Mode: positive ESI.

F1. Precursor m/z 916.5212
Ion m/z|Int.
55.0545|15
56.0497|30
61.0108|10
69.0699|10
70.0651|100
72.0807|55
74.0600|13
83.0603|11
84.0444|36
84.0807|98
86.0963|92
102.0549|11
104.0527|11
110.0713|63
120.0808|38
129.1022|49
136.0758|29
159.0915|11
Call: Tentative composition C42H82N3O14S2+. Another ion of the same compound would help confirm this. Elutes at 5.2 min.
Peak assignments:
  159.0915: C10H11N2+
  136.0758: C8H10NO+
  110.0713: C5H8N3+
  104.0527: C4H10NS+
  102.0549: C4H8NO2+
  86.0963: C5H12N+
  84.0807: C5H10N+
  84.0444: C4H6NO+
  83.0603: C4H7N2+
  74.0600: C3H8NO+
  72.0807: C4H10N+
  70.0651: C4H8N+
  69.0699: C5H9+
  61.0108: C2H5S+
  56.0497: C3H6N+
  55.0545: C4H7+

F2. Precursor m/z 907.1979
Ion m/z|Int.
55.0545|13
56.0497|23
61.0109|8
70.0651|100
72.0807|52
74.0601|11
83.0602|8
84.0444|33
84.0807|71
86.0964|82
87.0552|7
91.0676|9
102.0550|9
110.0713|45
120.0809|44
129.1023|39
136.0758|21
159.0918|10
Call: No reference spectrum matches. Formula: undetermined. By mass alone: 159.0918 C10H11N2+, 136.0758 C8H10NO+, 110.0713 C5H8N3+, 102.0550 C4H8NO2+, 87.0552 C3H7N2O+, 86.0964 C5H12N+, 84.0807 C5H10N+, 84.0444 C4H6NO+, 83.0602 C4H7N2+, 74.0601 C3H8NO+, 72.0807 C4H10N+, 70.0651 C4H8N+, 56.0497 C3H6N+, 55.0545 C4H7+. Elutes at 5.2 min.

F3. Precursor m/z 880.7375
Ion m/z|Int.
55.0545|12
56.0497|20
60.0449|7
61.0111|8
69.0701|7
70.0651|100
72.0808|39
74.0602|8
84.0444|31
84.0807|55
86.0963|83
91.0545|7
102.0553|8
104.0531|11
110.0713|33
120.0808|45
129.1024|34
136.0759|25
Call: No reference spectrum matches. Formula: undetermined. By mass alone: 136.0759 C8H10NO+, 110.0713 C5H8N3+, 102.0553 C4H8NO2+, 91.0545 C7H7+, 86.0963 C5H12N+, 84.0807 C5H10N+, 84.0444 C4H6NO+, 74.0602 C3H8NO+, 72.0808 C4H10N+, 70.0651 C4H8N+, 69.0701 C5H9+, 60.0449 C2H6NO+, 56.0497 C3H6N+, 55.0545 C4H7+. Elutes at 5.2 min.

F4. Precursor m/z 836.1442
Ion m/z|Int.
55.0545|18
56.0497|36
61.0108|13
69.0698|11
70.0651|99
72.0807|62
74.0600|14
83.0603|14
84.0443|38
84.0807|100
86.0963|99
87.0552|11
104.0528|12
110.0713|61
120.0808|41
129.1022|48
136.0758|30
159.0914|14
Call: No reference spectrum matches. Formula: undetermined. By mass alone: 159.0914 C10H11N2+, 136.0758 C8H10NO+, 110.0713 C5H8N3+, 87.0552 C3H7N2O+, 86.0963 C5H12N+, 84.0807 C5H10N+, 84.0443 C4H6NO+, 83.0603 C4H7N2+, 74.0600 C3H8NO+, 72.0807 C4H10N+, 70.0651 C4H8N+, 69.0698 C5H9+, 56.0497 C3H6N+, 55.0545 C4H7+. Elutes at 5.2 min.

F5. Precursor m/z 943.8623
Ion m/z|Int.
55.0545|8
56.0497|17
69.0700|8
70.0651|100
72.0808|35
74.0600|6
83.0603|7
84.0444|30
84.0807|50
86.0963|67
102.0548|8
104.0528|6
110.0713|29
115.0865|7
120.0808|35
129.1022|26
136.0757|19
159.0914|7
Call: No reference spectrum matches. Formula: undetermined. By mass alone: 159.0914 C10H11N2+, 136.0757 C8H10NO+, 115.0865 C5H11N2O+, 110.0713 C5H8N3+, 102.0548 C4H8NO2+, 86.0963 C5H12N+, 84.0807 C5H10N+, 84.0444 C4H6NO+, 83.0603 C4H7N2+, 74.0600 C3H8NO+, 72.0808 C4H10N+, 70.0651 C4H8N+, 69.0700 C5H9+, 56.0497 C3H6N+, 55.0545 C4H7+. Elutes at 5.2 min.

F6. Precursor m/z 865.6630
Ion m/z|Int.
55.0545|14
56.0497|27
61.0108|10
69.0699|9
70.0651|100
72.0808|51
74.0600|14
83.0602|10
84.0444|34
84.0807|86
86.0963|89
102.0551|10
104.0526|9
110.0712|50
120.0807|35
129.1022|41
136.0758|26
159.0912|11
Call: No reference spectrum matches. Formula: undetermined. By mass alone: 159.0912 C10H11N2+, 136.0758 C8H10NO+, 110.0712 C5H8N3+, 102.0551 C4H8NO2+, 86.0963 C5H12N+, 84.0807 C5H10N+, 84.0444 C4H6NO+, 83.0602 C4H7N2+, 74.0600 C3H8NO+, 72.0808 C4H10N+, 70.0651 C4H8N+, 69.0699 C5H9+, 56.0497 C3H6N+, 55.0545 C4H7+. Elutes at 5.2 min.

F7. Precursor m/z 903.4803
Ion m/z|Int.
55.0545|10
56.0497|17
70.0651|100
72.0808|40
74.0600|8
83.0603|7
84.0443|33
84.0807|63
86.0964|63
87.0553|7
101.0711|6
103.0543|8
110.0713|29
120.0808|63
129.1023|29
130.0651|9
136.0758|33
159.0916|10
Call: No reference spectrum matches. Formula: undetermined. By mass alone: 159.0916 C10H11N2+, 136.0758 C8H10NO+, 130.0651 C9H8N+, 110.0713 C5H8N3+, 103.0543 C8H7+, 101.0711 C4H9N2O+, 87.0553 C3H7N2O+, 86.0964 C5H12N+, 84.0807 C5H10N+, 84.0443 C4H6NO+, 83.0603 C4H7N2+, 74.0600 C3H8NO+, 72.0808 C4H10N+, 70.0651 C4H8N+, 56.0497 C3H6N+, 55.0545 C4H7+. Elutes at 5.2 min.

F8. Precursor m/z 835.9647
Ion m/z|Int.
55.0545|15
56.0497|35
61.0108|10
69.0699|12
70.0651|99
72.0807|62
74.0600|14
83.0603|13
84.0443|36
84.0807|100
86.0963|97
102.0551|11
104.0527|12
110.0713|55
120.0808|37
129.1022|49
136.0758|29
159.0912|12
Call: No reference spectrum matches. Formula: undetermined. By mass alone: 159.0912 C10H11N2+, 136.0758 C8H10NO+, 110.0713 C5H8N3+, 102.0551 C4H8NO2+, 86.0963 C5H12N+, 84.0807 C5H10N+, 84.0443 C4H6NO+, 83.0603 C4H7N2+, 74.0600 C3H8NO+, 72.0807 C4H10N+, 70.0651 C4H8N+, 69.0699 C5H9+, 56.0497 C3H6N+, 55.0545 C4H7+. Elutes at 5.2 min.

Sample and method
Species: Mus musculus
Mass spectrometer: Q Exactive
Study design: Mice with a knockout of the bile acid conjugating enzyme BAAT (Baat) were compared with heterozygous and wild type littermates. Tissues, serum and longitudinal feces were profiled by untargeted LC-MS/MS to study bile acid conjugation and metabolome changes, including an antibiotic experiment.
Extract: 70% methanol
Material: liver
Dataset: BAAT knockout mouse metabolome
Tags: Mouse, bile acid, BAAT
Repository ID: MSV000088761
